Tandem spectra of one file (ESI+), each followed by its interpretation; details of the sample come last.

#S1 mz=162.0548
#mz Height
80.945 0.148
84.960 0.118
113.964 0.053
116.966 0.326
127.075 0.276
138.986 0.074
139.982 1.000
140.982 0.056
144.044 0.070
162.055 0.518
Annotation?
Likely magnesium adduct ion: MgC3H12N3OS+. Confidence 0.56. Eluted at 33 s.

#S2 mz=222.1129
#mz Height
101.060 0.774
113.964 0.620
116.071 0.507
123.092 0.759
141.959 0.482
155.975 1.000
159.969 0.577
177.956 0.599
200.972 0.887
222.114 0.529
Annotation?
Tentative composition C12H16NO3+. This scan alone may not settle the call. Much of the strong signal is not assigned to this ion. Eluted at 25 s.

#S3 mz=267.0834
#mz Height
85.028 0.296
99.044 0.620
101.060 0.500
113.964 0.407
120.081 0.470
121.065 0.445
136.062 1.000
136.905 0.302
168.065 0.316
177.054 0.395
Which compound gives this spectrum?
Low-mass fragments fit 120.081 C8H10N+, 85.028 C4H5O2+. Commonly read as 120.081 (phenylalanine immonium), though other structures fit. Formula: undetermined. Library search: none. Eluted at 26 s.

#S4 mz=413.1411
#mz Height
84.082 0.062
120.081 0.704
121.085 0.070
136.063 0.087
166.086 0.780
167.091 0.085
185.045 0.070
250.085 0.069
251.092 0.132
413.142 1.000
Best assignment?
Low-mass fragments fit 120.081 C8H10N+, 84.082 C5H10N+. Commonly read as 120.081 (phenylalanine immonium), though other structures fit. Ranked ion formulas (unconfirmed): C14H25N2O12+ 0.15. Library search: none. Eluted at 26 s.

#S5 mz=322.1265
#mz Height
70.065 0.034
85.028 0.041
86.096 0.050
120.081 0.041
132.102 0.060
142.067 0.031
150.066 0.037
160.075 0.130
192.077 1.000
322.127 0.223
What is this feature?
Mass differences fit C6H10O5 to 160.075. Tentative composition C16H20NO6+. This scan alone may not settle the call. Confidence 0.68. Eluted at 24 s.

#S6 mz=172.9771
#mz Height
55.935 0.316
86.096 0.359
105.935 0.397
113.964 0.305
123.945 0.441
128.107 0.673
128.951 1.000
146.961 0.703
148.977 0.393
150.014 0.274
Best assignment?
Likely iron adduct ion: FeC4H7NO3+. Confidence 0.96. Eluted at 25 s.

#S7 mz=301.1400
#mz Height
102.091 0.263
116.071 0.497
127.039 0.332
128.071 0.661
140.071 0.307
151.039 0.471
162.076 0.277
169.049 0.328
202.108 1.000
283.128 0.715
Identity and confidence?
Ranked ion formulas (unconfirmed): C13H21N2O6+ 0.66. The first would be C13H20N2O6 as [M+H]+. Under C13H21N2O6+: fragment formulas: 283.128 C13H19N2O5+, 202.108 C9H16NO4+, 151.039 C8H7O3+, 128.071 C6H10NO2+, 127.039 C6H7O3+, 116.071 C5H10NO2+. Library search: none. Eluted at 28 s.

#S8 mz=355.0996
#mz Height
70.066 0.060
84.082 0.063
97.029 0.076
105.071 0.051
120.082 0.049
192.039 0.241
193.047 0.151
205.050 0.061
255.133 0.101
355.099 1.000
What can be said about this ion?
Mass differences fit C6H10O5 to 193.047. Low-mass fragments fit 120.082 C8H10N+, 105.071 C8H9+, 97.029 C5H5O2+, 84.082 C5H10N+, 70.066 C4H8N+. Commonly read as 120.082 (phenylalanine immonium), 84.082 (lysine or pipecolate immonium), 70.066 (proline immonium), though other structures fit. Formula: undetermined. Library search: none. Eluted at 31 s.

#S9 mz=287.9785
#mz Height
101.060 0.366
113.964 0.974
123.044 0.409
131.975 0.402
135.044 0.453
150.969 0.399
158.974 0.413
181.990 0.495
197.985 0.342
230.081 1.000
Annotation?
Formula: undetermined. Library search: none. Eluted at 34 s.

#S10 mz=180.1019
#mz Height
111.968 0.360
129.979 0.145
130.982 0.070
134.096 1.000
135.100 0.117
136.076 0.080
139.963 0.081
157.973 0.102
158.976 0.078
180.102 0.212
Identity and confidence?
Mass differences fit CH2O2 to 134.096. C10H14NO2+; most likely C10H13NO2 as [M+H]+. No structure assigned. This scan alone may not settle the call. Confidence 0.88. Eluted at 30 s.

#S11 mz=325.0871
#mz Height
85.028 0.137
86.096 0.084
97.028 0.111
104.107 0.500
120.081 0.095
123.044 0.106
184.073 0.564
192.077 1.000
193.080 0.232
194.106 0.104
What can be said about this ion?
Low-mass fragments fit 120.081 C8H10N+, 104.107 C5H14NO+, 86.096 C5H12N+, 85.028 C4H5O2+. Commonly read as 104.107 (choline), though other structures fit. Formula: undetermined. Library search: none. Eluted at 26 s.

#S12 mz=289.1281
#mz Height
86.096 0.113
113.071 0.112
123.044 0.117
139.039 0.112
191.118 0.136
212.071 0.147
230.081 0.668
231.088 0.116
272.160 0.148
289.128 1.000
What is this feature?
Ion formula C14H17N4O3+; adduct and structure open. This scan alone may not settle the call. Confidence 0.92. Eluted at 31 s.

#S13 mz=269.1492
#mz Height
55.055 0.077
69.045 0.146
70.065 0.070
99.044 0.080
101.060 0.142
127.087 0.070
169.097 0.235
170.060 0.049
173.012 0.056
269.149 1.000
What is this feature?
Tentative composition C13H21N2O4+. Another ion of the same compound would help confirm this. Confidence 0.79. Eluted at 27 s.

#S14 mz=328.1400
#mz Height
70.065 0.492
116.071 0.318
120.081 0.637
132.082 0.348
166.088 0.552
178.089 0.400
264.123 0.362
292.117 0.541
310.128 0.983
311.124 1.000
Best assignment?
Mass differences fit H2O to 310.128, CH2O2 + H2O to 264.123, C6H10O5 to 166.088. Fragments: 310.128 C15H20NO6+, 292.117 C15H18NO5+, 120.081 C8H10N+. C15H22NO7+; most likely C15H21NO7 as [M+H]+. No structure assigned. Confidence 0.79. Eluted at 28 s.

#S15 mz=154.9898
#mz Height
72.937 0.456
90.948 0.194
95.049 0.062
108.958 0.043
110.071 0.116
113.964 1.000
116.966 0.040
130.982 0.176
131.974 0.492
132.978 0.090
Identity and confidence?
Reads as inorganic or metal-containing ion. Confidence 0.80. Eluted at 28 s.

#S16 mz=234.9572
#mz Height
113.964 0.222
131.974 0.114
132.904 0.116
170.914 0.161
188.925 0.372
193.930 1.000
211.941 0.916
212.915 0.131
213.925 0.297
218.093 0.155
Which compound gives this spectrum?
Reads as inorganic or metal-containing ion. Confidence 0.80. Eluted at 31 s.

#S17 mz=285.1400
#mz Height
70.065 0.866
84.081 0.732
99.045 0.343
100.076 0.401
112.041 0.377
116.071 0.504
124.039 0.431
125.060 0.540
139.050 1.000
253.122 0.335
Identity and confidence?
Low-mass fragments fit 116.071 C5H10NO2+, 84.081 C5H10N+, 70.065 C4H8N+. Commonly read as 84.081 (lysine or pipecolate immonium), 70.065 (proline immonium), though other structures fit. Formula: undetermined. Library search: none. Eluted at 29 s.

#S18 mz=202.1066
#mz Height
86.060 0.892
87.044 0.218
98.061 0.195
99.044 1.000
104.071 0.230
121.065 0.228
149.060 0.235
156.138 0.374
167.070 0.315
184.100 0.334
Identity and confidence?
Mass differences fit H2O + NH3 to 167.070. Fragments: 167.070 C9H11O3+, 99.044 C5H7O2+, 86.060 C4H8NO+. Tentatively 4-(4-oxopentanoylamino)butanoic acid, CC(=O)CCC(=O)NCCCC(=O)O (C9H15NO4, [M+H]+). Confidence 0.58. Eluted at 34 s.
Chance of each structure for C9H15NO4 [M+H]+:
  0.58 4-(4-oxopentanoylamino)butanoic acid, CC(=O)CCC(=O)NCCCC(=O)O
  0.42 not listed

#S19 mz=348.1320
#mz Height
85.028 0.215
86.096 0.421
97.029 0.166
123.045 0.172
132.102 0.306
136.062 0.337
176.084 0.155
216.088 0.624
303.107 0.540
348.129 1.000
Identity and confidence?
Mass differences fit C5H8O4 to 216.088. Fragment formulas: 303.107 C14H15N4O4+, 136.062 C5H6N5+, 123.045 C7H7O2+, 97.029 C5H5O2+, 86.096 C5H12N+, 85.028 C4H5O2+. [M+H]+ of C15H17N5O5; probably Kinetin Riboside, OCC1OC(n2cnc3c(NCc4ccco4)ncnc32)C(O)C1O or a near isomer. Confidence 0.76. Eluted at 24 s.
Chance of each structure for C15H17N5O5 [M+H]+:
  0.36 Kinetin Riboside, OCC1OC(n2cnc3c(NCc4ccco4)ncnc32)C(O)C1O
  0.64 not listed

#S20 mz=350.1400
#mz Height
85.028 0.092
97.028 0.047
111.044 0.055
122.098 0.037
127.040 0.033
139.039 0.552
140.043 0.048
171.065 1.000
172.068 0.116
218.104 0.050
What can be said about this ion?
Low-mass fragments fit 85.028 C4H5O2+. Ranked ion formulas (unconfirmed): C18H21FNO5+ 0.15. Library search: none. Eluted at 34 s.

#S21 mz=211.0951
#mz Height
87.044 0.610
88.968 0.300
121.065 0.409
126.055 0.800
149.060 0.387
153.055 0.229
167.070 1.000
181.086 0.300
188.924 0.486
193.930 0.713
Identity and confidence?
Mass differences fit CH2O to 181.086. Ion formula C11H15O4+; adduct and structure open. This scan alone may not settle the call. Eluted at 28 s.

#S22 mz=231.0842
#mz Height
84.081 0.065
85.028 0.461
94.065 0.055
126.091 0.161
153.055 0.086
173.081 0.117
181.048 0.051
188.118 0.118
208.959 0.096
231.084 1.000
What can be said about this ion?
Low-mass fragments fit 94.065 C6H8N+, 84.081 C5H10N+. Formula: undetermined. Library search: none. Eluted at 29 s.

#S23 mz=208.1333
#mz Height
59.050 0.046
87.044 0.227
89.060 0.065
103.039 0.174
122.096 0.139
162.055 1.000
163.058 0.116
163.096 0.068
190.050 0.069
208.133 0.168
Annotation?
Tentative composition C12H18NO2+. This scan alone may not settle the call. Much of the strong signal is not assigned to this ion. Eluted at 32 s.

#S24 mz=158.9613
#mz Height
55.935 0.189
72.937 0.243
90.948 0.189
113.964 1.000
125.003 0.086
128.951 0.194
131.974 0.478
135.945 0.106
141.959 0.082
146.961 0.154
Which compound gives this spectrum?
Reads as inorganic or metal-containing ion. Confidence 0.80. Eluted at 27 s.

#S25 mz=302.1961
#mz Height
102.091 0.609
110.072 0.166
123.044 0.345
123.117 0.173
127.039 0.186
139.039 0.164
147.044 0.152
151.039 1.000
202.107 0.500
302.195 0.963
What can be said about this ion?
Tentatively CC1(C)CC(OC(=O)CCC(=O)O)CC(C)(C)N1CCO (C15H27NO5, [M+H]+). This scan alone may not settle the call. Confidence 0.58. Eluted at 30 s.
Chance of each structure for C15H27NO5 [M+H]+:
  0.58 CC1(C)CC(OC(=O)CCC(=O)O)CC(C)(C)N1CCO
  0.42 not listed

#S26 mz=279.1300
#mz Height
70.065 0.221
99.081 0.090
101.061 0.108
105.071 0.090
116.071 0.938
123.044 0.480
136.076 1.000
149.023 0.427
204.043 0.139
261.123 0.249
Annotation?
Low-mass fragments fit 116.071 C5H10NO2+, 99.081 C6H11O+, 70.065 C4H8N+. Commonly read as 70.065 (proline immonium), though other structures fit. Formula: undetermined. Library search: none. Eluted at 33 s.

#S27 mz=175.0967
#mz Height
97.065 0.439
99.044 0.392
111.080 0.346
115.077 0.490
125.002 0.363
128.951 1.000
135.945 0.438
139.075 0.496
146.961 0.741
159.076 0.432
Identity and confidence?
Mass differences fit 2 H2O to 139.075, C2H4O2 to 115.077, CH2O2 + H2O to 111.080. Low-mass fragments fit 115.077 C6H11O2+. Formula: undetermined. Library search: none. Eluted at 30 s.

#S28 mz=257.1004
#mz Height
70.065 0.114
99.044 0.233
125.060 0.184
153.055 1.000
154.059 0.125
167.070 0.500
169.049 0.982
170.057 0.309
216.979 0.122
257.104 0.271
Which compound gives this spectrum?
Mass differences fit C5H8O4 to 125.060. Low-mass fragments fit 70.065 C4H8N+. Formula: undetermined. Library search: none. Eluted at 27 s.

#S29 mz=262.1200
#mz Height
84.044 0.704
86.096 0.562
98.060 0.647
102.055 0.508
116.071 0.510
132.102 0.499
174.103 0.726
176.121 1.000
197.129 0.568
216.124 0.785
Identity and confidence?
Mass differences fit C3H2O3 to 176.121. C13H16N3O3+; most likely C13H15N3O3 as [M+H]+. No structure assigned. This scan alone may not settle the call. Confidence 0.78. Eluted at 32 s.

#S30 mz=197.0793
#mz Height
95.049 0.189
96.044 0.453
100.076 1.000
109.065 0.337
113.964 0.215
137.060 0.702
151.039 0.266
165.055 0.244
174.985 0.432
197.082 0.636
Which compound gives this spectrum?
Ion formula C10H13O4+; adduct and structure open. This scan alone may not settle the call. Eluted at 30 s.

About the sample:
Organism: Homo sapiens
Mass spectrometer: Q Exactive
Preparation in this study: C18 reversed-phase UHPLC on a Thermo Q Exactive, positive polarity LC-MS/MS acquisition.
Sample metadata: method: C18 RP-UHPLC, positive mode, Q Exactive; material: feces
Dataset: ONR HumanStudy
Keywords: Sleep
MassIVE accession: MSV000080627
